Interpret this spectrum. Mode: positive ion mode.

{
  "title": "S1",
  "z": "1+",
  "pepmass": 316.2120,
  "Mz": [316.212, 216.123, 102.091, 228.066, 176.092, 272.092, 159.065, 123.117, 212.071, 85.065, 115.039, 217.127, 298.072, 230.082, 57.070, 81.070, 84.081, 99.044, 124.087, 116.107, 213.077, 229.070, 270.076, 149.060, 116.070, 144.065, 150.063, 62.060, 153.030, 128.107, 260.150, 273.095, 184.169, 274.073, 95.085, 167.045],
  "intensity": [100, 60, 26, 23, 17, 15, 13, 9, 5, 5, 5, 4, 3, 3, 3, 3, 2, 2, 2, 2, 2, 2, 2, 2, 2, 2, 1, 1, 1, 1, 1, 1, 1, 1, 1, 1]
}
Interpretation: Tentatively COC(=O)CCC(=O)OCCN1C(C)(C)CC(O)CC1(C)C or a related isomer (C16H29NO5, [M+H]+). Estimated probability 0.51. RT 0.5 min.
Peak formulas, by exact mass: 57.070: C4H9+; 81.070: C6H9+; 84.081: C5H10N+; 85.065: C5H9O+; 102.091: C5H12NO+; 115.039: C5H7O3+; 123.117: C9H15+; 159.065: C7H11O4+; 176.092: C7H14NO4+; 216.123: C10H18NO4+; 316.212: C16H30NO5+ precursor
Structure candidates for C16H29NO5 [M+H]+, most likely first: 0.38 COC(=O)CCC(=O)OCCN1C(C)(C)CC(O)CC1(C)C; 0.12 C=C(CC(=O)OC)OOCCN1C(C)(C)CC(O)CC1(C)C; 0.04 COC(=O)CCC(=O)OCCN1C(C)(C)CCC(O)C1(C)C; 0.46 not listed

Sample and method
Organism: Alternaria
Mass spectrometer: Q Exactive
Study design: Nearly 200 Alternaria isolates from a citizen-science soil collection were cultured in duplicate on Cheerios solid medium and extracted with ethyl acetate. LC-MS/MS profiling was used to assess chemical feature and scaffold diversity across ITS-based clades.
Extract: ethyl acetate
Time: 3 weeks
Material: fungal culture extract
Method: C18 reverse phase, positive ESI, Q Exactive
Title: Chemical and Genetic Fungal Diversity
